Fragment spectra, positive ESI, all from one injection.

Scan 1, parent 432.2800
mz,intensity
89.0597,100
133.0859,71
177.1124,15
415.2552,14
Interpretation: Likely Nonaethylene glycol, OCCOCCOCCOCCOCCOCCOCCOCCOCCO (C18H38O10, [M+NH4]+). Likely class: Organooxygen compounds. RT = 40 s.
Peak formulas, by exact mass: m/z 415.2552 C18H39O10+ | m/z 177.1124 C8H17O4+ (*CCOCCOCCOCCO) | m/z 133.0859 C6H13O3+ (*CCOCCOCCO) | m/z 89.0597 C4H9O2+ (*CCOCCO)
Structure candidates for C18H38O10 [M+NH4]+, most likely first: Nonaethylene glycol, OCCOCCOCCOCCOCCOCCOCCOCCOCCO (88%) | something else (12%)

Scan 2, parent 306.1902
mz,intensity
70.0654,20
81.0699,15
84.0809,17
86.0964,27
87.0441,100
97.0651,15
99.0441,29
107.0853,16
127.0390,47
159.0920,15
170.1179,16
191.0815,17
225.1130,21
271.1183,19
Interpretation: Ion C14H28NO6+, likely [M+H]+ of C14H27NO6; structure open. RT = 34 s.
Peak formulas, by exact mass: m/z 225.1130 C12H17O4+ | m/z 170.1179 C9H16NO2+ | m/z 127.0390 C6H7O3+ | m/z 107.0853 C8H11+ | m/z 99.0441 C5H7O2+ | m/z 97.0651 C6H9O+ | m/z 87.0441 C4H7O2+ | m/z 86.0964 C5H12N+ | m/z 84.0809 C5H10N+ | m/z 81.0699 C6H9+ | m/z 70.0654 C4H8N+
Structure candidates for C14H27NO6 [M+H]+, most likely first: amiprilose, CN(C)CCCOC1C(C(O)CO)OC2OC(C)(C)OC21 (35%) | something else (65%)

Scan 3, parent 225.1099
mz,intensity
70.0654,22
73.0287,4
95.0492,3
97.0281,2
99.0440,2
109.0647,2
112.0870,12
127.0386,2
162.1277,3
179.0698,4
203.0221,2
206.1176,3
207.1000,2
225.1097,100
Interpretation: Precursor loses H2O to 207.1000. Low-mass fragments fit 73.0287 C3H5O2+, 70.0654 C4H8N+. Often a marker: 70.0654 (proline immonium); isomers are possible. RT = 39 s

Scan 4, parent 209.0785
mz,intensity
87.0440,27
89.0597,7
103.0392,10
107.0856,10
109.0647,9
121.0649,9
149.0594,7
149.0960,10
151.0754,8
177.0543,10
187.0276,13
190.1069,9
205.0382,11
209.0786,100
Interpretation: Low-mass fragments fit 107.0856 C8H11+, 103.0392 C4H7O3+, 89.0597 C4H9O2+, 87.0440 C4H7O2+. Often a marker: 89.0597 (polyethylene glycol unit); isomers are possible. RT = 48 s

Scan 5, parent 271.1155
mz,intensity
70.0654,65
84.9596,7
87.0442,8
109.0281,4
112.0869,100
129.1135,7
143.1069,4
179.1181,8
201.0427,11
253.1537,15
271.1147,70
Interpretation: Low-mass fragments fit 87.0442 C4H7O2+, 70.0654 C4H8N+. Often a marker: 70.0654 (proline immonium); isomers are possible. RT = 38 s

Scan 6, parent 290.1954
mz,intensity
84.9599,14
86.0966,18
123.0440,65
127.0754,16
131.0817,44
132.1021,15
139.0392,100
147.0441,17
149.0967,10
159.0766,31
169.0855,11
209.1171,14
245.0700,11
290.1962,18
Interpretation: Low-mass fragments fit 132.1021 C6H14NO2+, 86.0966 C5H12N+. Often a marker: 86.0966 (leucine or isoleucine immonium); isomers are possible. RT = 47 s

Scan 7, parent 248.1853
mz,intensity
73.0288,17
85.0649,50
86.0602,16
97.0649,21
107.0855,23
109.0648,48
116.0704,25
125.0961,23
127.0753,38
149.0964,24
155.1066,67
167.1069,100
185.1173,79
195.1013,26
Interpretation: Tentative composition C12H26NO4+. RT = 43 s.
Peak formulas, by exact mass: m/z 185.1173 C10H17O3+ | m/z 167.1069 C10H15O2+ | m/z 155.1066 C9H15O2+ | m/z 149.0964 C10H13O+ | m/z 127.0753 C7H11O2+ | m/z 125.0961 C8H13O+ | m/z 109.0648 C7H9O+ | m/z 107.0855 C8H11+ | m/z 97.0649 C6H9O+ | m/z 85.0649 C5H9O+ | m/z 73.0288 C3H5O2+

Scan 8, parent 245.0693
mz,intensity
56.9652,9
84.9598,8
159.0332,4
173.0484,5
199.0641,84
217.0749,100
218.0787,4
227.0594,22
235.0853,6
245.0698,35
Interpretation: Likely metal adduct ion. RT = 48 s

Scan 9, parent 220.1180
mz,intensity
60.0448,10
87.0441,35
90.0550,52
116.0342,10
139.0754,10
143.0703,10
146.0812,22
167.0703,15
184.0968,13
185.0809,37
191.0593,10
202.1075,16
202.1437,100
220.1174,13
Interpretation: Ion C9H18NO5+, likely [M+H]+ of C9H17NO5; structure open. RT = 36 s.
Peak formulas, by exact mass: m/z 220.1174 C9H18NO5+ precursor | m/z 202.1075 C9H16NO4+ | m/z 185.0809 C9H13O4+ | m/z 184.0968 C9H14NO3+ | m/z 167.0703 C9H11O3+ | m/z 146.0812 C6H12NO3+ | m/z 143.0703 C7H11O3+ | m/z 139.0754 C8H11O2+ | m/z 116.0342 C4H6NO3+ | m/z 90.0550 C3H8NO2+ | m/z 87.0441 C4H7O2+ | m/z 60.0448 C2H6NO+
Structure candidates for C9H17NO5 [M+H]+, most likely first: pantothenic acid, CC(C)(CO)C(O)C(=O)NCCC(=O)O (14%) | something else (86%)

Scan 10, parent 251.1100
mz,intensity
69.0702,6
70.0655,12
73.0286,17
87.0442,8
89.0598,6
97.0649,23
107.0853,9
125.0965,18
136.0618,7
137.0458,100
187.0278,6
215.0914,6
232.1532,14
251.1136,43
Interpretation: Low-mass fragments fit 125.0965 C8H13O+, 107.0853 C8H11+, 89.0598 C4H9O2+, 87.0442 C4H7O2+, 73.0286 C3H5O2+, 70.0655 C4H8N+, 69.0702 C5H9+. RT = 35 s

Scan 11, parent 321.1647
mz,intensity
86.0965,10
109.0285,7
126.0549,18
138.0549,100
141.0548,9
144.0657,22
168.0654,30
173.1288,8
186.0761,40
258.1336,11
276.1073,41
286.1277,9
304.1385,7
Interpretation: Ion C13H25N2O7+, likely [M+H]+ of C13H24N2O7; structure open. RT = 31 s.
Peak formulas, by exact mass: m/z 304.1385 C13H22NO7+ | m/z 286.1277 C13H20NO6+ | m/z 276.1073 C11H18NO7+ | m/z 258.1336 C12H20NO5+ | m/z 186.0761 C8H12NO4+ | m/z 173.1288 C8H17N2O2+ | m/z 168.0654 C8H10NO3+ | m/z 144.0657 C6H10NO3+ | m/z 141.0548 C7H9O3+ | m/z 138.0549 C7H8NO2+ | m/z 126.0549 C6H8NO2+ | m/z 109.0285 C6H5O2+ | m/z 86.0965 C5H12N+

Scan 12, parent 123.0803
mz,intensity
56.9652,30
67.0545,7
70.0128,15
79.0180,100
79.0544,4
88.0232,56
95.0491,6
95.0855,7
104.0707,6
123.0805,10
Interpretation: Ion C8H11O+, likely [M+H]+ of C8H10O; structure open. RT = 43 s

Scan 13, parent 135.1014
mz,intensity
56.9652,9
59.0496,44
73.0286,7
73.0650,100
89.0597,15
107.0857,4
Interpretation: Likely 2-(2-Ethoxyethoxy)ethanol, CCOCCOCCO (C6H14O3, [M+H]+). Likely class: Organooxygen compounds. RT = 42 s.
Peak formulas, by exact mass: m/z 89.0597 C4H9O2+ | m/z 73.0650 C4H9O+ (*CCOCC) | m/z 73.0286 C3H5O2+ | m/z 59.0496 C3H7O+
Structure candidates for C6H14O3 [M+H]+, most likely first: 2-(2-Ethoxyethoxy)ethanol, CCOCCOCCO (78%) | something else (22%)

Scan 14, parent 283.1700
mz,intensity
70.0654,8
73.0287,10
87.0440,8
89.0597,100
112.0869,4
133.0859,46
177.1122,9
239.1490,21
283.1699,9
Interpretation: Low-mass fragments fit 89.0597 C4H9O2+, 87.0440 C4H7O2+, 73.0287 C3H5O2+, 70.0654 C4H8N+. Often a marker: 89.0597 (polyethylene glycol unit); isomers are possible. RT = 36 s

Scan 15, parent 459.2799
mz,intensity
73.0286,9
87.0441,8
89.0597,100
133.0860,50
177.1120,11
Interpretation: [M+H]+ of C20H42O11; best candidate, uncertain: decaethylene glycol, OCCOCCOCCOCCOCCOCCOCCOCCOCCOCCO. Likely class: Organooxygen compounds. RT = 33 s.
Peak formulas, by exact mass: m/z 177.1120 C8H17O4+ | m/z 133.0860 C6H13O3+ | m/z 89.0597 C4H9O2+ | m/z 87.0441 C4H7O2+ | m/z 73.0286 C3H5O2+
Structure candidates for C20H42O11 [M+H]+, most likely first: decaethylene glycol, OCCOCCOCCOCCOCCOCCOCCOCCOCCOCCO (67%) | something else (33%)

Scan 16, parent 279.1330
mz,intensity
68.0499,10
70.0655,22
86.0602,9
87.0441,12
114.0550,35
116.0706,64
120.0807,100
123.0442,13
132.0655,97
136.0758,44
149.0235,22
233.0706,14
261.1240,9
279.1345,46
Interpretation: [M+H]+ of C14H18N2O4; a weak lead is tyrosyl-proline, NC(Cc1ccc(O)cc1)C(=O)N1CCCC1C(=O)O or something close to it. Likely class: Carboxylic acids and derivatives. RT = 35 s.
Peak formulas, by exact mass: m/z 279.1345 C14H19N2O4+ precursor | m/z 261.1240 C14H17N2O3+ | m/z 149.0235 C8H5O3+ | m/z 136.0758 C8H10NO+ | m/z 132.0655 C5H10NO3+ | m/z 123.0442 C7H7O2+ | m/z 120.0807 C8H10N+ | m/z 116.0706 C5H10NO2+ | m/z 114.0550 C5H8NO2+ | m/z 87.0441 C4H7O2+ | m/z 86.0602 C4H8NO+ | m/z 70.0655 C4H8N+ | m/z 68.0499 C4H6N+
Structure candidates for C14H18N2O4 [M+H]+, most likely first: tyrosyl-proline, NC(Cc1ccc(O)cc1)C(=O)N1CCCC1C(=O)O (31%) | NC(Cc1ccccc1)C(=O)N1CC(O)CC1C(=O)O (12%) | something else (57%)

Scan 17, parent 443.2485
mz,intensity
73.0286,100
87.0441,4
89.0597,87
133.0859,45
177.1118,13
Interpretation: Ion C19H39O11+, likely [M+H]+ of C19H38O11; structure open. RT = 37 s.
Peak formulas, by exact mass: m/z 177.1118 C8H17O4+ | m/z 133.0859 C6H13O3+ | m/z 89.0597 C4H9O2+ | m/z 87.0441 C4H7O2+ | m/z 73.0286 C3H5O2+
Structure candidates for C19H38O11 [M+H]+, most likely first: O=COCCOCCOCCOCCOCCOCCOCCOCCOCCO (in silico) (17%) | O=C(O)CCOCCOCCOCCOCCOCCOCCOCCOCCO (5%) | something else (78%)

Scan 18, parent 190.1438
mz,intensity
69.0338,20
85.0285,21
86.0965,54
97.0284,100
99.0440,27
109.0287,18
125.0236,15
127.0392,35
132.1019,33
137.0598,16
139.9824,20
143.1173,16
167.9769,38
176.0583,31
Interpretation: [M+H]+ of C9H19NO3; a weak lead is CC(C)CC(NC(C)CO)C(=O)O or something close to it. RT = 37 s.
Peak formulas, by exact mass: m/z 132.1019 C6H14NO2+ | m/z 99.0440 C5H7O2+ | m/z 97.0284 C5H5O2+ | m/z 86.0965 C5H12N+ | m/z 85.0285 C4H5O2+ | m/z 69.0338 C4H5O+
Structure candidates for C9H19NO3 [M+H]+, most likely first: CC(C)CC(NC(C)CO)C(=O)O (25%) | CCC(C)C(NC(C)CO)C(=O)O (8%) | something else (67%)

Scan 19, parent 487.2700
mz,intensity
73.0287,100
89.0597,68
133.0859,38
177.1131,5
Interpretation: Low-mass fragments fit 89.0597 C4H9O2+, 73.0287 C3H5O2+. Often a marker: 89.0597 (polyethylene glycol unit); isomers are possible. Ranked ion formulas (unconfirmed): C28H39O7+ (91% of fragment height). RT = 37 s

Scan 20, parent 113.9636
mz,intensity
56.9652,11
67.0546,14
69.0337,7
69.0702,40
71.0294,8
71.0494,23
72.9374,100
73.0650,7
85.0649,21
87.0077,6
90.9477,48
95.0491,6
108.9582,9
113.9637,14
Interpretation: Probably not a sample metabolite as such: iron adduct ion, FeC2H4NO+. A better scan would help confirm this. RT = 43 s

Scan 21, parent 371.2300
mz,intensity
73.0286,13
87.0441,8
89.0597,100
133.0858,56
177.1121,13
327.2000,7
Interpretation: Likely Octaethylene glycol, OCCOCCOCCOCCOCCOCCOCCOCCO or a close isomer (C16H34O9, [M+H]+). RT = 31 s.
Peak formulas, by exact mass: m/z 327.2000 C14H31O8+ | m/z 177.1121 C8H17O4+ | m/z 133.0858 C6H13O3+ | m/z 89.0597 C4H9O2+ | m/z 87.0441 C4H7O2+ | m/z 73.0286 C3H5O2+
Structure candidates for C16H34O9 [M+H]+, most likely first: Octaethylene glycol, OCCOCCOCCOCCOCCOCCOCCOCCO (46%) | something else (54%)

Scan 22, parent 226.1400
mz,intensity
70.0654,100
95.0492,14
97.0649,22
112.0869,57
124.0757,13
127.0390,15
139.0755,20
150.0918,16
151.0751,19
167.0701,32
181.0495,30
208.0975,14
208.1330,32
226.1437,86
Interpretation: Low-mass fragments fit 70.0654 C4H8N+. Often a marker: 70.0654 (proline immonium); isomers are possible. RT = 32 s

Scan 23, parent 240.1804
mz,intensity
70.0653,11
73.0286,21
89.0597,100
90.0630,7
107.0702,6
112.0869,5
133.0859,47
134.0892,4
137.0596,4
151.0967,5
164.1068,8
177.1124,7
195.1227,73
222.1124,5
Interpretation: [M+NH4]+ of C10H22O5; best candidate, uncertain: 3,6,9,12-Tetraoxatetradecan-1-ol, CCOCCOCCOCCOCCO. Likely class: Organooxygen compounds. RT = 32 s.
Peak formulas, by exact mass: m/z 195.1227 C8H19O5+ | m/z 177.1124 C8H17O4+ | m/z 151.0967 C6H15O4+ | m/z 107.0702 C4H11O3+ | m/z 89.0597 C4H9O2+ | m/z 73.0286 C3H5O2+
Structure candidates for C10H22O5 [M+NH4]+, most likely first: 3,6,9,12-Tetraoxatetradecan-1-ol, CCOCCOCCOCCOCCO (53%) | something else (47%)

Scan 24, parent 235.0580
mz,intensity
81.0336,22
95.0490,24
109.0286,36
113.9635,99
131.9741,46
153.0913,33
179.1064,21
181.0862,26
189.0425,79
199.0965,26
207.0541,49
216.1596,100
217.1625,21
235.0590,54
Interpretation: Low-mass fragments fit 109.0286 C6H5O2+. RT = 46 s

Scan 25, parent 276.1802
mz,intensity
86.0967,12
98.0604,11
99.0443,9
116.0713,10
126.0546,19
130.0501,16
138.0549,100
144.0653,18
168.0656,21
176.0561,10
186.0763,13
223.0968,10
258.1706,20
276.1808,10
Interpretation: Ion C13H26NO5+, likely [M+H]+ of C13H25NO5; structure open. RT = 33 s.
Peak formulas, by exact mass: m/z 276.1808 C13H26NO5+ precursor | m/z 258.1706 C13H24NO4+ | m/z 176.0561 C6H10NO5+ | m/z 144.0653 C6H10NO3+ | m/z 138.0549 C7H8NO2+ | m/z 130.0501 C5H8NO3+ | m/z 126.0546 C6H8NO2+ | m/z 116.0713 C5H10NO2+ | m/z 99.0443 C5H7O2+ | m/z 98.0604 C5H8NO+ | m/z 86.0967 C5H12N+

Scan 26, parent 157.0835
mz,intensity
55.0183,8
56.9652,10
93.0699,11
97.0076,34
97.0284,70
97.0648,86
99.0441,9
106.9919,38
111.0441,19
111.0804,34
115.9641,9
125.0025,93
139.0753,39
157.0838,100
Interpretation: Tentative composition C6H14NaO3+. A better scan would help confirm this. RT = 38 s

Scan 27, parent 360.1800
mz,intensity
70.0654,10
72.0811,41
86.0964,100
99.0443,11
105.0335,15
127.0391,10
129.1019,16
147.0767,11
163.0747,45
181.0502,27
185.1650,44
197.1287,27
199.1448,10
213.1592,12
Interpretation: Tentative composition C20H26NO5+. A better scan would help confirm this. RT = 33 s.
Peak formulas, by exact mass: m/z 181.0502 C9H9O4+ | m/z 163.0747 C10H11O2+ | m/z 127.0391 C6H7O3+ | m/z 105.0335 C7H5O+ | m/z 99.0443 C5H7O2+

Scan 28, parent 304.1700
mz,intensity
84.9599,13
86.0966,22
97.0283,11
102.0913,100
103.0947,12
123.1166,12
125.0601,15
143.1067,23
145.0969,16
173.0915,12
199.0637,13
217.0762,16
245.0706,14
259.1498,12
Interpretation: Precursor loses CH3NO to 259.1498. Low-mass fragments fit 173.0915 C7H13N2O3+, 145.0969 C6H13N2O2+, 125.0601 C7H9O2+, 123.1166 C9H15+, 86.0966 C5H12N+. Often a marker: 86.0966 (leucine or isoleucine immonium); isomers are possible. RT = 47 s

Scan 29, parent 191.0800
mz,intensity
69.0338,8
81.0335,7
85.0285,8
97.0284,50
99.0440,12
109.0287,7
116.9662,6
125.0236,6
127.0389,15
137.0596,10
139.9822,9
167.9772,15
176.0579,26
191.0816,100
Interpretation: Ion C10H11N2O2+, likely [M+H]+ of C10H10N2O2; structure open. RT = 39 s.
Peak formulas, by exact mass: m/z 191.0816 C10H11N2O2+ precursor | m/z 176.0579 C9H8N2O2+• | m/z 137.0596 C8H9O2+ | m/z 109.0287 C6H5O2+ | m/z 99.0440 C5H7O2+ | m/z 97.0284 C5H5O2+ | m/z 85.0285 C4H5O2+ | m/z 81.0335 C5H5O+ | m/z 69.0338 C4H5O+

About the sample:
Source given for the study: environmental samples
Acquired on: Q Exactive
Preparation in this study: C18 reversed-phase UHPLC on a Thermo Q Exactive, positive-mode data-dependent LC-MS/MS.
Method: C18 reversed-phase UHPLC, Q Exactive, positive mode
Data set: EMP 500 Metabolomics
Accession: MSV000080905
